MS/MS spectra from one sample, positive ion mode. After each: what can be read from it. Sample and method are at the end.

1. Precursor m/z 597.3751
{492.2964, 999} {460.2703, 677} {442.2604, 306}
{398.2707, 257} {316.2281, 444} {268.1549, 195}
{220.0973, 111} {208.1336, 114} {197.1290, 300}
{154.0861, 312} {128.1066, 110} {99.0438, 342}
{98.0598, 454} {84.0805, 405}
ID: Fragments with one fitting formula: 154.0861 C8H12NO2+, 99.0438 C5H7O2+, 84.0805 C5H10N+. Possible markers: 84.0805 (lysine or pipecolate immonium). Eluted at 445 s.

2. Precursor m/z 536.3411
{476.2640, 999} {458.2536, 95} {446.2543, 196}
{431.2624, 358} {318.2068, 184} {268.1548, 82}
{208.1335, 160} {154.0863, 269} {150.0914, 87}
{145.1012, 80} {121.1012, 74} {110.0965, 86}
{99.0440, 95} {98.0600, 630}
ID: Tentative composition C29H47N2O7+. What was isolated is the M+1 isotope of that ion. Estimated probability 0.70. Eluted at 445 s.

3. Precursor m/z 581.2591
{581.2582, 282}(C28H38N4NaO8+ (precursor)) {507.1837, 42}(C24H28N4NaO7+ (C4H10O lost)) {476.2638, 227}(C26H38NO7+)
{458.2537, 53}(C26H36NO6+) {446.2524, 23} {445.2422, 999}(C21H34N4NaO5+)
{417.2482, 24} {371.1691, 197} {345.1898, 43}
{318.2063, 31} {268.1538, 25} {208.1328, 25}
{154.0854, 29} {98.0595, 72}(C5H8NO+)
ID: Likely formula C28H38N4O8 ([M+Na]+, ion C28H38N4NaO8+). Another ion of the same compound would help confirm this. Estimated probability 0.80. Eluted at 446 s.

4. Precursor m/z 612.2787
{612.2780, 69}(C31H43NNaO10+ (precursor)) {580.2523, 673}(C30H39NNaO9+ (CH4O lost)) {552.2606, 31}
{520.2307, 236} {498.2481, 37} {492.2382, 71}(C29H34NO6+)
{413.2526, 36} {400.2102, 605} {340.1887, 999}(C19H27NNaO3+)
{318.2071, 115}(C19H28NO3+) {203.0314, 55}(C9H8NaO4+) {124.0755, 26}
{122.0600, 35} {98.0598, 61}(C5H8NO+)
ID: Tentative composition C31H43NNaO10+. Estimated probability 0.69. Eluted at 446 s.

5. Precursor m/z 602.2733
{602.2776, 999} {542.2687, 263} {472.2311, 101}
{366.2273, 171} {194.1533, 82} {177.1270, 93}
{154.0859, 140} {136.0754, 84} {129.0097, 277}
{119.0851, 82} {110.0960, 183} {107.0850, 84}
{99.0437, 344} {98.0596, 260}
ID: Fragments with one fitting formula: 119.0851 C9H11+, 110.0960 C7H12N+, 107.0850 C8H11+. Eluted at 446 s.

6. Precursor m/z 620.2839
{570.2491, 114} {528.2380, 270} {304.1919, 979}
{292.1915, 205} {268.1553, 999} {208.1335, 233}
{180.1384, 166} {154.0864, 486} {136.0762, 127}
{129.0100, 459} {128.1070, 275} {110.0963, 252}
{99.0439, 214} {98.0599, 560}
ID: Fragments with one fitting formula: 154.0864 C8H12NO2+, 136.0762 C8H10NO+, 128.1070 C7H14NO+, 110.0963 C7H12N+, 99.0439 C5H7O2+, 98.0599 C5H8NO+. Eluted at 449 s.

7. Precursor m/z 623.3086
{487.2902, 40}(C26H39N4O5+) {401.1348, 38} {223.1806, 999}(C13H23N2O+)
{220.0970, 87}(C12H14NO3+) {206.1540, 411}(C13H20NO+) {205.1698, 40}
{164.1069, 35} {154.1225, 53}(C9H16NO+) {84.0807, 312}(C5H10N+)
ID: Likely formula C33H42N4O8 ([M+H]+, ion C33H43N4O8+). Class: Benzene and substituted derivatives. Estimated probability 0.85. Eluted at 449 s.

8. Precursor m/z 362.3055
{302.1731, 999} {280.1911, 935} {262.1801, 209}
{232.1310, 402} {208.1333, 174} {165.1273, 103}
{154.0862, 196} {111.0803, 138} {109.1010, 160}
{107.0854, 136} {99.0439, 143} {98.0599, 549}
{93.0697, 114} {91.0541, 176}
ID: Ion formula C23H40NO2+; adduct and structure open. This scan alone may not settle the call. Eluted at 450 s.

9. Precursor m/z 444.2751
{444.2766, 789}(C26H38NO5+ (precursor)) {384.2545, 174}(C24H34NO3+ (C2H4O2 lost)) {208.1340, 249}(C12H18NO2+)
{180.1390, 212}(C11H18NO+) {171.1165, 189}(C13H15+) {154.0865, 395}(C8H12NO2+)
{145.1012, 148}(C11H13+) {119.0858, 163}(C9H11+) {110.0964, 198}(C7H12N+)
{107.0855, 157}(C8H11+) {98.0600, 999}(C5H8NO+) {95.0491, 162}(C6H7O+)
{81.0697, 159}(C6H9+) {72.0806, 313}(C4H10N+)
ID: Tentatively CC(=O)OC(C)C=CC(=O)NC1CC(C)C(CC=C(C)C=CC2CC3(CCO2)CO3)OC1C or a related isomer (C26H39NO6, [M+H-H2O]+). Estimated probability 0.50. Eluted at 452 s.
Structure candidates, most likely first: CC(=O)OC(C)C=CC(=O)NC1CC(C)C(CC=C(C)C=CC2CC3(CCO2)CO3)OC1C as [M+H-H2O]+, p=22%; CC(=O)OC(C)C=CC(=O)NC1CC(C)C(CC=C(C)CCC2OCCC3(CO3)C2O)OC1C as [M+H-2H2O]+, p=4%; something else, p=74%

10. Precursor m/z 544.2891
{544.2822, 204}(C28H43NNaO8+ (precursor)) {484.2705, 711}(C28H38NO6+ (H5NaO2 lost)) {466.2608, 608}(C28H36NO5+ (H7NaO3 lost))
{454.2609, 166} {446.2564, 198} {438.2642, 147}(C27H36NO4+)
{398.2326, 876}(C24H32NO4+) {378.2433, 179}(C25H32NO2+) {338.2106, 304}(C22H28NO2+)
{316.2289, 147} {208.1337, 147}(C12H18NO2+) {187.1121, 226}(C13H15O+)
{154.0864, 361}(C8H12NO2+) {98.0600, 999}(C5H8NO+)
ID: Tentatively CC(=O)OC(C)C=CC(=O)NC1CC(C)C(CC=C(C)C=CC2OC(C)(C)C(O)C3(CO3)C2O)OC1C or a related isomer (C28H43NO8, [M+Na]+). Estimated probability 0.51. Eluted at 452 s.

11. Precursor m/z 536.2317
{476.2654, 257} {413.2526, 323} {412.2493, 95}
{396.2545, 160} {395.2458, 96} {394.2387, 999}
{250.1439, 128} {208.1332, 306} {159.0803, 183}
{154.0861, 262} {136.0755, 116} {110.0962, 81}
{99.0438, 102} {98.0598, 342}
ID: Ranked ion formulas (unconfirmed): C27H38NO8S+ (100% of fragment height). Assuming C27H38NO8S+: fragments: 476.2654 C26H38NO7+, 412.2493 C25H34NO4+, 396.2545 C25H34NO3+, 394.2387 C25H32NO3+, 250.1439 C14H20NO3+, 208.1332 C12H18NO2+, 159.0803 C11H11O+, 154.0861 C8H12NO2+, 136.0755 C8H10NO+, 110.0962 C7H12N+, 99.0438 C5H7O2+, 98.0598 C5H8NO+. Eluted at 452 s.

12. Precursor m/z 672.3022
{472.2692, 224}(C27H38NO6+) {454.2583, 269}(C27H36NO5+) {412.2485, 999}(C25H34NO4+)
{394.2378, 336}(C25H32NO3+) {314.2109, 81}(C20H28NO2+) {268.1542, 201}(C14H22NO4+)
{208.1327, 75}(C12H18NO2+) {185.0953, 69}(C13H13O+) {154.0860, 110}(C8H12NO2+)
{128.1066, 136}(C7H14NO+) {110.0959, 112}(C7H12N+) {109.0278, 51}(C6H5O2+)
{99.0434, 66}(C5H7O2+) {98.0597, 235}(C5H8NO+)
ID: Tentative composition C35H46NO12+. Estimated probability 0.57. Eluted at 455 s.

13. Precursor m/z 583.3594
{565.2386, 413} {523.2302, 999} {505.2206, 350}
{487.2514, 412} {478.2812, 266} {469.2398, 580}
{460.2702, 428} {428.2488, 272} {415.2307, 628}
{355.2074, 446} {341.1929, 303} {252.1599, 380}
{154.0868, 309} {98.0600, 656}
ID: Fragments with one fitting formula: 154.0868 C8H12NO2+, 98.0600 C5H8NO+. Eluted at 455 s.

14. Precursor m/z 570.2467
{510.2292, 132} {466.2386, 633} {448.2267, 124}(C25H35ClNO4+)
{412.2516, 176}(C27H37ClO+•) {408.1961, 214} {332.2238, 204}
{268.1556, 367} {208.1340, 288}(C12H18NO2+) {180.1389, 225}(C11H18NO+)
{154.0867, 999}(C8H12NO2+) {128.1071, 539}(C7H14NO+) {110.0965, 399}(C7H12N+)
{99.0441, 190}(C5H7O2+) {98.0601, 661}(C5H8NO+)
ID: Likely formula C28H40ClNO9 ([M+H]+, ion C28H41ClNO9+). Estimated probability 0.82. Eluted at 457 s.

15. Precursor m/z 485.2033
{416.1454, 53}(C20H22N3O7+ (C4H7N lost)) {398.1355, 115}(C20H20N3O6+ (C4H9NO lost)) {349.1874, 36}
{265.1187, 63}(C13H17N2O4+) {262.1188, 82}(C13H16N3O3+) {245.0925, 46}(C13H13N2O3+)
{235.1080, 380}(C12H15N2O3+) {198.1600, 28} {152.0343, 190}(C7H6NO3+)
{137.0234, 40} {129.1023, 126}(C6H13N2O+) {84.0807, 999}(C5H10N+)
{72.0807, 56}(C4H10N+) {70.0651, 589}(C4H8N+)
ID: Tentative composition C24H29N4O7+. Estimated probability 0.53. Eluted at 457 s.

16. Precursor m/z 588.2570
{528.2386, 118} {466.2363, 158}(C25H37ClNO5+) {394.2404, 54}
{304.1908, 999}(C18H26NO3+) {268.1549, 148}(C14H22NO4+) {208.1328, 88}(C12H18NO2+)
{180.1382, 113}(C11H18NO+) {173.1320, 54}(C13H17+) {154.0858, 427}(C8H12NO2+)
{129.0097, 196}(C6H6ClO+) {128.1066, 227}(C7H14NO+) {110.0959, 157}(C7H12N+)
{99.0433, 55}(C5H7O2+) {98.0596, 244}(C5H8NO+)
ID: Tentative composition C28H43ClNO10+. Another ion of the same compound would help confirm this. Estimated probability 0.82. Eluted at 458 s.

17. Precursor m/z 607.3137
{544.2485, 152} {502.2382, 367}(C32H30N4O2+•) {485.2024, 532}(C24H29N4O7+)
{484.2279, 758} {446.2539, 418}(C25H36NO6+) {416.1455, 463}(C20H22N3O7+)
{398.1351, 575}(C20H20N3O6+) {332.2223, 198}(C20H30NO3+) {268.1545, 215}(C14H22NO4+)
{235.1080, 684}(C12H15N2O3+) {154.0862, 287}(C8H12NO2+) {152.0343, 184}(C7H6NO3+)
{98.0600, 376}(C5H8NO+) {84.0807, 999}(C5H10N+)
ID: Tentative composition C33H43N4O7+. Estimated probability 0.51. Eluted at 459 s.

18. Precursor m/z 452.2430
{394.2405, 333} {297.1863, 248} {279.1749, 285}(C20H23O+)
{241.1596, 302}(C17H21O+) {187.1121, 999}(C13H15O+) {173.0965, 220}(C12H13O+)
{154.0863, 441}(C8H12NO2+) {145.1012, 232}(C11H13+) {128.1069, 312}(C7H14NO+)
{126.0914, 507}(C7H12NO+) {110.0964, 317}(C7H12N+) {109.0647, 249}(C7H9O+)
{99.0441, 317}(C5H7O2+) {98.0599, 992}(C5H8NO+)
ID: Tentative composition C27H34NO5+. Another ion of the same compound would help confirm this. Estimated probability 0.86. Eluted at 459 s.

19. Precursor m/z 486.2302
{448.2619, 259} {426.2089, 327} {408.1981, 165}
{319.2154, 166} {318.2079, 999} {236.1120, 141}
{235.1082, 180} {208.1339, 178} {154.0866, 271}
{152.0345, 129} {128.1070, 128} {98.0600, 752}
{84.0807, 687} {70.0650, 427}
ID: Neutral losses: C2H4O2 to 426.2089. Fragments with one fitting formula: 154.0866 C8H12NO2+, 128.1070 C7H14NO+, 98.0600 C5H8NO+, 84.0807 C5H10N+, 70.0650 C4H8N+. Possible markers: 84.0807 (lysine or pipecolate immonium), 70.0650 (proline immonium). Eluted at 459 s.

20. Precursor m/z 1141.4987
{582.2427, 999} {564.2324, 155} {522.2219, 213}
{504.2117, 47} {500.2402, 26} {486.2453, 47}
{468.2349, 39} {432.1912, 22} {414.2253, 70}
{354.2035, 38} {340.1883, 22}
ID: Ion formula C54H84Cl2N2NaO18+; adduct and structure open. Another ion of the same compound would help confirm this. Some main peaks are unassigned, so the spectrum may be mixed. Eluted at 459 s.

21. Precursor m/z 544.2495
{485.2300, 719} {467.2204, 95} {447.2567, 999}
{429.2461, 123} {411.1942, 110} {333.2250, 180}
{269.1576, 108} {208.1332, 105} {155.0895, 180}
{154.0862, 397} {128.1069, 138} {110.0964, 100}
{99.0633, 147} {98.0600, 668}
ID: Fragments with one fitting formula: 154.0862 C8H12NO2+, 128.1069 C7H14NO+, 110.0964 C7H12N+, 98.0600 C5H8NO+. Eluted at 459 s.

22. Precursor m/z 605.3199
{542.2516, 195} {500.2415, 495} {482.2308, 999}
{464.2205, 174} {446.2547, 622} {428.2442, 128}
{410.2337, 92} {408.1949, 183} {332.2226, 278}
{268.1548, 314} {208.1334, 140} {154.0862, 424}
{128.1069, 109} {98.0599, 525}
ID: Fragments with one fitting formula: 154.0862 C8H12NO2+, 128.1069 C7H14NO+, 98.0599 C5H8NO+. Eluted at 459 s.

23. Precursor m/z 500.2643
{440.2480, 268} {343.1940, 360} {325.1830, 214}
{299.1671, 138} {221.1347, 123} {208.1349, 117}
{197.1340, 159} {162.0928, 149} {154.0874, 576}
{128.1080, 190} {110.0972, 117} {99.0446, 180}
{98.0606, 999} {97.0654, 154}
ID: Fragments with one fitting formula: 99.0446 C5H7O2+, 98.0606 C5H8NO+, 97.0654 C6H9O+. Eluted at 461 s.

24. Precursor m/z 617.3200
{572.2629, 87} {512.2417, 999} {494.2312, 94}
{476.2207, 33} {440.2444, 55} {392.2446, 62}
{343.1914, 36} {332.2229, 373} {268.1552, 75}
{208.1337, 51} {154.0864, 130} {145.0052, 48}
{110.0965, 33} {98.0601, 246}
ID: Fragments with one fitting formula: 154.0864 C8H12NO2+, 98.0601 C5H8NO+. Eluted at 461 s.

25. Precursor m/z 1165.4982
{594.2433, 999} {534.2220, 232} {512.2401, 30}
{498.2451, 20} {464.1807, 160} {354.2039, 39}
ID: Ion formula C56H84Cl2N2NaO18+; adduct and structure open. Another ion of the same compound would help confirm this. Some main peaks are unassigned, so the spectrum may be mixed. Eluted at 462 s.

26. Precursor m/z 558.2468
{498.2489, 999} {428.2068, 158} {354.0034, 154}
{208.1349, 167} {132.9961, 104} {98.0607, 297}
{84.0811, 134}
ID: Fragments with one fitting formula: 98.0607 C5H8NO+, 84.0811 C5H10N+. Eluted at 463 s.

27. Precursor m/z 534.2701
{474.2488, 308}(C26H36NO7+ (C2H4O2 lost)) {456.2405, 149} {430.2596, 843}(C25H36NO5+)
{412.2493, 245}(C25H34NO4+) {268.1548, 301}(C14H22NO4+) {208.1336, 331}(C12H18NO2+)
{195.1170, 136}(C15H15+) {180.1385, 174}(C11H18NO+) {154.0863, 758}(C8H12NO2+)
{145.1011, 153}(C11H13+) {128.1070, 385}(C7H14NO+) {110.0964, 346}(C7H12N+)
{99.0440, 237}(C5H7O2+) {98.0600, 999}(C5H8NO+)
ID: [M+H-H2O]+ of C28H41NO10; best candidate, uncertain: CC(=O)OC(C)C=CC(=O)NC1CC(C)C(CC=C(C)C=CC2OC(O)(CC(=O)O)CC3(CO3)C2O)OC1C. Estimated probability 0.53. Eluted at 466 s.
Structure candidates, most likely first: CC(=O)OC(C)C=CC(=O)NC1CC(C)C(CC=C(C)C=CC2OC(O)(CC(=O)O)CC3(CO3)C2O)OC1C as [M+H-H2O]+, p=53%; CC(=O)OC(C)C=CC(=O)N=C1CC(C)C(CC=C(C)C=CC2OC(CC(=O)O)CC3(CO3)C2O)OC1C as [M+H]+, p=9%; something else, p=38%

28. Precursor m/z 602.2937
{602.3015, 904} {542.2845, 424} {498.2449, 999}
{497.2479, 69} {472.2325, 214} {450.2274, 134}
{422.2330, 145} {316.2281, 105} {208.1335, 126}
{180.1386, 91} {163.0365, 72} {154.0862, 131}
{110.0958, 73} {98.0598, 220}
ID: Fragments with one fitting formula: 154.0862 C8H12NO2+, 110.0958 C7H12N+, 98.0598 C5H8NO+. Eluted at 468 s.

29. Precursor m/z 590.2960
{590.2966, 52}(C31H44NO10+ (precursor)) {572.2850, 154}(C31H42NO9+ (H2O lost)) {530.2738, 999}(C29H40NO8+ (C2H4O2 lost))
{512.2628, 85}(C29H38NO7+ (C2H6O3 lost)) {432.2386, 86}(C24H34NO6+) {357.1671, 32}
{319.1536, 28} {154.0859, 245}(C8H12NO2+) {136.0752, 91}(C8H10NO+)
{126.0907, 29} {107.0851, 54}(C8H11+) {99.0436, 38}
{98.0597, 291}(C5H8NO+) {81.0333, 27}
ID: Tentative composition C31H44NO10+. Estimated probability 0.88. Eluted at 469 s.

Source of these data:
Organism: Burkholderia
Instrument: Orbitrap ID-X
Preparation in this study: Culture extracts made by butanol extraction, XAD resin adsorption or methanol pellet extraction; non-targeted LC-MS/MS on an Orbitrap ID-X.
Extract: butanol
Method: Orbitrap ID-X LC-MS/MS
Medium: M9
Project: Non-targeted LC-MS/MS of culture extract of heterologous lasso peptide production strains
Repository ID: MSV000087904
